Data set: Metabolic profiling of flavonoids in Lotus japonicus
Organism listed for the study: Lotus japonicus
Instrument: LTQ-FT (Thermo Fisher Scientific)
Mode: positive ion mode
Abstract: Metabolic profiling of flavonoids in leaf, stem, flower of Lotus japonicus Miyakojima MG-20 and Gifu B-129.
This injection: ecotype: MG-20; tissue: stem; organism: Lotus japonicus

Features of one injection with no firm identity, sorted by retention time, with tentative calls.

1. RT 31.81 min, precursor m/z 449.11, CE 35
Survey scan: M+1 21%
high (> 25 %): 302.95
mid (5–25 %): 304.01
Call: Ion formula C21H21O11+; adduct and structure open. May be an in-source fragment.

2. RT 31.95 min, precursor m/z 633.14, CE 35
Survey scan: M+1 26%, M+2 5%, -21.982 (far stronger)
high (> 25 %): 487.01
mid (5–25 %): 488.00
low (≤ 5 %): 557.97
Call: [M+Na]+ of C27H30O16; a weak lead is 3-Glu-7-Rha Quercetin (NMR), CC1OC(Oc2cc(O)c3c(=O)c(OC4OC(CO)C(O)C(O)C4O)c(-c4ccc(O)c(O)c4)oc3c2)C(O)C(O)C1O or something close to it. Likely class: Flavonoids. This ion alone may not settle the call.

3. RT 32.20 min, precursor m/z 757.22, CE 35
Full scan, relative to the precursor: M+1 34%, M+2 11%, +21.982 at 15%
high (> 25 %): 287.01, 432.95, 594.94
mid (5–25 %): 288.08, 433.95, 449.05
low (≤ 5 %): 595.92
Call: Best ion formula, uncertain: C33H41O20+. The call may need more than this one scan.

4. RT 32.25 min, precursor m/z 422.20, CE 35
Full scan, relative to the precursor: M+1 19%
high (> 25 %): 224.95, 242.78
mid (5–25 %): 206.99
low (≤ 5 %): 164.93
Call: Best ion formula, uncertain: C18H32NO10+. The call may need more than this one scan.

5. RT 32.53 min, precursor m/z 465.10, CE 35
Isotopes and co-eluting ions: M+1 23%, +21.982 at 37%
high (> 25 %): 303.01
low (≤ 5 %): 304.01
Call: Best ion formula, uncertain: C21H21O12+. This scan alone may not settle the call.

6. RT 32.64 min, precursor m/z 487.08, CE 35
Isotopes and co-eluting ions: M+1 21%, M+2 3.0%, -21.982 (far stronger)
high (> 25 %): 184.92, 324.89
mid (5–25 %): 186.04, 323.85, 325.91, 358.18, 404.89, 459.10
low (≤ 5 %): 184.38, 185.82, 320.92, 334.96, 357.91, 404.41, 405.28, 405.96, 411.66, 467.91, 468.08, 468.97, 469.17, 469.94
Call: Best ion formula, uncertain: C21H20NaO12+. This ion alone may not settle the call.

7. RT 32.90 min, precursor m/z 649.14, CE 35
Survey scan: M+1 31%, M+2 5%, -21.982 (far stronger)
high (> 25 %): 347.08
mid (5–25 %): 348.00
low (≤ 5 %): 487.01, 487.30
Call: [M+Na]+ of C27H30O17; a weak lead is Quercetin 3-O-sophoroside, O=c1c(OC2OC(CO)C(O)C(O)C2OC2OC(CO)C(O)C(O)C2O)c(-c2ccc(O)c(O)c2)oc2cc(O)cc(O)c12 or something close to it. This ion alone may not settle the call.

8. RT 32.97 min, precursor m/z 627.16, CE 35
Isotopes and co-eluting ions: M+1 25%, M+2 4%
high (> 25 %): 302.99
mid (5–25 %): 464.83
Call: Ion formula C27H31O17+; adduct and structure open. This scan alone may not settle the call.

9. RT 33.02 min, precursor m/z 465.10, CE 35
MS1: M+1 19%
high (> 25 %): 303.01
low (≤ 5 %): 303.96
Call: Ion formula C21H21O12+; adduct and structure open. May be an in-source fragment.

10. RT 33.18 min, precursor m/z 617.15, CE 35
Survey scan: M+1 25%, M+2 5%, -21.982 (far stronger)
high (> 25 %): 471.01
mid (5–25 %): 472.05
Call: Ion formula C27H30NaO15+; adduct and structure open. This ion alone may not settle the call.

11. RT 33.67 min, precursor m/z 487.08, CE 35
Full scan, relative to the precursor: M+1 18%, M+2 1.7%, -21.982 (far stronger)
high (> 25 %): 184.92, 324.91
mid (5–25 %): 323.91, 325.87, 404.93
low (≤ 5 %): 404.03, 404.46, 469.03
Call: Best ion formula, uncertain: C21H20NaO12+. This ion alone may not settle the call.

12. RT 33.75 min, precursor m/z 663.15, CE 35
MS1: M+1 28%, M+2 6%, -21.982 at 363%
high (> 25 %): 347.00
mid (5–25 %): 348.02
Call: Ion formula C28H32NaO17+; adduct and structure open. This ion alone may not settle the call.

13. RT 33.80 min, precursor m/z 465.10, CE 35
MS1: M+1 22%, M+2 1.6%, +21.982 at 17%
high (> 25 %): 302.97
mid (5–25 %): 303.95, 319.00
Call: Ion formula C21H21O12+; adduct and structure open. May be an in-source fragment.

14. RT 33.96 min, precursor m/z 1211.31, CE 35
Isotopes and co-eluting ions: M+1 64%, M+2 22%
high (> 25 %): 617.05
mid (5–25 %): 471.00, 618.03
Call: Best ion formula, uncertain: C54H60NaO30+. The call may need more than this one scan.

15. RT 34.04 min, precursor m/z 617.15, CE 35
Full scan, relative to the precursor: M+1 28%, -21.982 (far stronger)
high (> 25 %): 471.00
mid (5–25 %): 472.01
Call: Ion formula C27H30NaO15+; adduct and structure open. This ion alone may not settle the call.

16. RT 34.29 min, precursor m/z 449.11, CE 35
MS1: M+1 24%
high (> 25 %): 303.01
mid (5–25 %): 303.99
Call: Ion formula C21H21O11+; adduct and structure open. May be an in-source fragment.

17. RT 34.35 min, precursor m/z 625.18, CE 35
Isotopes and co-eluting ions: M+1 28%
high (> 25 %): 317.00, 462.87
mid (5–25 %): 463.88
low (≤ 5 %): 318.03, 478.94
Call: Best ion formula, uncertain: C28H33O16+. The call may need more than this one scan.

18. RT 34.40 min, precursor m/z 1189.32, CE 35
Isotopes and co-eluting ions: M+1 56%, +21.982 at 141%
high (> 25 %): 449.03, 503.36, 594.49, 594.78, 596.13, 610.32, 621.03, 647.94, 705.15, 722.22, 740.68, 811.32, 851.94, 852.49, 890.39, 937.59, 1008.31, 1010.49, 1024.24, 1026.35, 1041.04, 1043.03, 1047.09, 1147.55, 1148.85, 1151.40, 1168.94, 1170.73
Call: Ion formula C54H61O30+; adduct and structure open. This ion alone may not settle the call.

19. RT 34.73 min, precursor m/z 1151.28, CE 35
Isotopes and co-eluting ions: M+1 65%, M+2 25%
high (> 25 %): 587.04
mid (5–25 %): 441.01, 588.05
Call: Best ion formula, uncertain: C52H56NaO28+. This ion alone may not settle the call.
